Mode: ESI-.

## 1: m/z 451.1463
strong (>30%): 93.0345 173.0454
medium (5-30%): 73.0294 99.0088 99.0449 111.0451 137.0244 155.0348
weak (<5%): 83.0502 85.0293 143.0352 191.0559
C18H27O13-; most likely C18H28O13 as [M-H]-. No structure assigned. Collision energy 27.5.
Annotated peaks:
  73.0294 = C3H5O2-
  83.0502 = C5H7O-
  85.0293 = C4H5O2-
  93.0345 = C6H5O-
  99.0088 = C4H3O3-
  99.0449 = C5H7O2-
  111.0451 = C6H7O2-
  137.0244 = C7H5O3-
  155.0348 = C7H7O4-
  173.0454 = C7H9O5-

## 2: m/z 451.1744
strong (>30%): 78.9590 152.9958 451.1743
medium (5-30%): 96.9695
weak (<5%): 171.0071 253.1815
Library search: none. Ranked ion formulas (unconfirmed): C19H32O10P- (85% of fragment height). The first would be C19H33O10P as [M-H]-. If C19H32O10P-: fragment formulas: 152.9958 C3H6O5P-, 96.9695 H2O4P-, 78.9590 O3P-. Collision energy 27.5.

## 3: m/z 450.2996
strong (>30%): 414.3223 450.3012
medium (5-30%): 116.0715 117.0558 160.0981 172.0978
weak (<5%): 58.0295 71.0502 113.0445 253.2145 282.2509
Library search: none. Formula: undetermined. Precursor loses HCl to 414.3223. Fragments with one fitting formula: 160.0981 C7H14NO3-, 117.0558 C5H9O3-, 116.0715 C5H10NO2-. Collision energy 27.5.

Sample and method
Study organism: Coptis chinensis
Instrument: Q Exactive
Study: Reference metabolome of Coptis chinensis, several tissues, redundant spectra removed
